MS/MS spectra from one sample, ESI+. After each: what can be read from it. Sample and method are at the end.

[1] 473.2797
70.0664|23% C4H8N+
86.0974|15% C5H12N+
120.0816|100% C8H10N+
143.1183|62% C7H15N2O+
157.0981|23% C7H13N2O2+
159.0926|43% C10H11N2+
167.0826|15% C8H11N2O2+
171.1137|23% C8H15N2O2+
175.1195|23% C6H15N4O2+
185.0931|31% C8H13N2O3+
201.1234|15% C9H17N2O3+
215.1142|15% C8H15N4O3+
229.1548|62% C11H21N2O3+
314.6938|22%
Annotation: Likely formula C22H40N4O5S ([M+H]+, ion C22H41N4O5S+). A better scan would help confirm this. Estimated probability 0.81. Retention 208 s.

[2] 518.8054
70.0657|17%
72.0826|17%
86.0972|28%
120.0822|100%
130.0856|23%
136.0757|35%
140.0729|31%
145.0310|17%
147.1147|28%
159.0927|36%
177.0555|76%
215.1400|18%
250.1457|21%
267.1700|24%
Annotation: Low-mass fragments fit 159.0927 C10H11N2+, 120.0822 C8H10N+, 86.0972 C5H12N+, 70.0657 C4H8N+. Retention 209 s.

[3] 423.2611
70.0674|11%
86.0976|42% C5H12N+
110.0736|23%
120.0818|100% C8H10N+
130.0658|15% C9H8N+
147.1114|13%
159.0913|18%
160.0972|12% C7H14NO3+
175.1195|16% C6H15N4O2+
180.1042|64%
251.1522|15% C12H19N4O2+
304.1652|10%
341.1200|16%
359.1272|12%
Annotation: Ion formula probably C21H35N4O5+. Estimated probability 0.54. Retention 210 s.

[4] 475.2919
70.0668|30%
86.0975|100% C5H12N+
120.0807|57% C8H10N+
159.0930|35% C10H11N2+
199.1816|63% C11H23N2O+
200.1397|44% C9H18N3O2+
201.1236|48% C9H17N2O3+
215.1399|55% C10H19N2O3+
217.1357|26% C13H17N2O+
227.1754|37% C12H23N2O2+
228.1319|27%
229.1551|80% C11H21N2O3+
263.1396|66% C14H19N2O3+
284.1245|51% C12H18N3O5+
Annotation: Ion formula probably C25H39N4O5+. Estimated probability 0.64. Retention 211 s.

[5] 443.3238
86.0976|20% C5H12N+
110.0730|7%
120.0822|18% C8H10N+
136.0767|51% C8H10NO+
173.1287|30% C8H17N2O2+
185.1650|17% C10H21N2O+
199.1488|6% C15H19+
201.1230|10%
213.1613|12% C11H21N2O2+
231.1716|5% C11H23N2O3+
245.1867|7% C12H25N2O3+
249.1608|7%
271.0612|100%
272.0634|7%
Annotation: Ion formula probably C22H43N4O5+. Estimated probability 0.69. Retention 214 s.

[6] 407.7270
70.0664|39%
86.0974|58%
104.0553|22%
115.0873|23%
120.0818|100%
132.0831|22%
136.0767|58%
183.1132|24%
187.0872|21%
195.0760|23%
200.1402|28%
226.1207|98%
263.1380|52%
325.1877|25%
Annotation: Low-mass fragments fit 136.0767 C8H10NO+, 120.0818 C8H10N+, 115.0873 C5H11N2O+, 86.0974 C5H12N+, 70.0664 C4H8N+. Retention 216 s.

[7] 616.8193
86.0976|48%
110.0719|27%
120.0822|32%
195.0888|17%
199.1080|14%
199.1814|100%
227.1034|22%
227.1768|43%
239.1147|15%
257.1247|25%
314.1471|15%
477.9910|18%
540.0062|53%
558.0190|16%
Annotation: Low-mass fragments fit 120.0822 C8H10N+, 86.0976 C5H12N+. Retention 218 s.

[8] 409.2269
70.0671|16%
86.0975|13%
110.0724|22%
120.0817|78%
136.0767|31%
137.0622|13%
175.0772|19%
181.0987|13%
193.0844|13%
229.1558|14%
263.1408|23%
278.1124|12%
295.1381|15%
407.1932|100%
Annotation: Low-mass fragments fit 136.0767 C8H10NO+, 120.0817 C8H10N+, 86.0975 C5H12N+. Retention 219 s.

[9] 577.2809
130.0675|26%
144.0819|22% C10H10N+
149.0722|50% C8H9N2O+
151.0387|23% C6H5N3O2+•
159.0926|80% C10H11N2+
170.0613|45%
177.0540|26% C8H7N3O2+•
197.1292|33% C10H17N2O2+
218.0998|25% C13H16NS+
242.1499|100%
243.1360|87%
260.1610|39% C11H22N3O4+
284.1390|24%
290.1317|45%
Annotation: Likely formula C27H40N6O6S ([M+H]+, ion C27H41N6O6S+). Estimated probability 0.88. Retention 219 s.
Candidates for C27H40N6O6S [M+H]+, with the chance of each: CSCCC(NC(=O)C(N)Cc1c[nH]c2ccccc12)C(=O)NC(CCC(N)=O)C(=O)NC(CC(C)C)C(=O)O (in silico): 0.08; CCC(C)C(NC(=O)C(CCC(N)=O)NC(=O)C(CCSC)NC(=O)C(N)Cc1c[nH]c2ccccc12)C(=O)O (in silico): 0.07; other: 0.85

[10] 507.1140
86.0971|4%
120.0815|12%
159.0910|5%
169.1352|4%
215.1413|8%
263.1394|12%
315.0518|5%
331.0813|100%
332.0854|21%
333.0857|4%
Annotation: Precursor loses C6H8O6 to 331.0813. Low-mass fragments fit 120.0815 C8H10N+. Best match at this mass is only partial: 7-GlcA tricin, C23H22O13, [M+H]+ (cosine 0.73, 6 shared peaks). Retention 221 s.

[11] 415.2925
86.0974|72% C5H12N+
130.0653|30% C9H8N+
143.1183|100% C7H15N2O+
159.0921|80% C10H11N2+
167.0707|55% C9H11O3+
170.0607|32% C11H8NO+
186.1290|28% C13H16N+
187.0870|31% C11H11N2O+
213.1396|24% C14H17N2+
220.1337|43% C13H18NO2+
237.1594|39%
241.1332|29% C12H19NO4+•
250.1451|24%
258.1609|34%
Annotation: Likely formula C20H38N4O5 ([M+H]+, ion C20H39N4O5+). A better scan would help confirm this. Estimated probability 0.70. Retention 223 s.

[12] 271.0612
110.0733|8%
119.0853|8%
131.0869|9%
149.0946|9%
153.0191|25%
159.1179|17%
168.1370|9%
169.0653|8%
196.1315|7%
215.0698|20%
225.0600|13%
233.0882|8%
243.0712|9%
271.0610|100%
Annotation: No annotation. Retention 224 s.

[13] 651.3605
166.0877|43% C9H12NO2+
229.1545|35% C11H21N2O3+
264.1242|36% C14H18NO4+
311.1746|41%
337.1205|100% C19H17N2O4+
338.1243|45%
339.1338|53%
341.1865|52% C20H25N2O3+
359.1971|69% C20H27N2O4+
371.1598|48%
387.1939|39% C21H27N2O5+
478.1975|99% C23H30N2O9+•
479.2030|39%
619.2766|63%
Annotation: Likely formula C32H50N4O10 ([M+H]+, ion C32H51N4O10+). A better scan would help confirm this. Estimated probability 0.86. Retention 226 s.
Candidates for C32H50N4O10 [M+H]+, with the chance of each: CC(C)CC(NC(=O)C(Cc1ccccc1)NCC(=O)C(O)C(O)C(O)CO)C(=O)NC(CC(C)C)C(=O)N1CCCC1C(=O)O (in silico): 0.14; other: 0.86

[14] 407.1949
70.0658|2% C4H8N+
84.0804|2% C5H10N+
86.0971|8% C5H12N+
100.0772|4% C5H10NO+
112.1133|5% C7H14N+
120.0804|3% C8H10N+
126.1307|3%
168.1373|3% C8H19NNaO+
169.1344|20% C9H17N2O+
213.1594|23%
214.1638|2%
241.1521|2% C10H22N2NaO3+
331.0777|3%
407.1939|100% precursor
Annotation: Likely formula C22H28N2O4 ([M+Na]+, ion C22H28N2NaO4+). Another ion of the same compound would help confirm this. Estimated probability 0.92. Retention 227 s.

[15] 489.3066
86.0977|23% C5H12N+
120.0813|47% C8H10N+
144.0820|13% C10H10N+
159.0927|55% C10H11N2+
170.0606|15% C11H8NO+
187.0872|23% C11H11N2O+
200.1440|18% C14H18N+
227.1547|18% C15H19N2+
229.1556|100% C11H21N2O3+
233.1652|43% C14H21N2O+
255.1504|28% C16H19N2O+
261.1604|14% C15H21N2O2+
272.1765|58% C16H22N3O+
273.1794|12%
Annotation: Likely formula C26H40N4O5 ([M+H]+, ion C26H41N4O5+). Likely class: Polypeptides. A better scan would help confirm this. Estimated probability 0.90. Retention 229 s.

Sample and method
Organism: Mus musculus
Instrument: maXis
Study design: Fecal metabolomics of mice in a study of how CRTAM modulation affects the balance between gut microbiota and the mucosal immune system, at baseline and during enteric Salmonella infection. Fecal samples were collected from individual mice at several days around infection, alongside extraction blanks.
Extract: 50% methanol
Material: feces
Treatment: Salmonella infection
Health: unhealthy (Salmonella infected)
Method: C18 reverse phase, positive ESI, Bruker maXis Impact
Sex: female
Time: day 15
Dataset: SEED - Mouse Fecal Samples
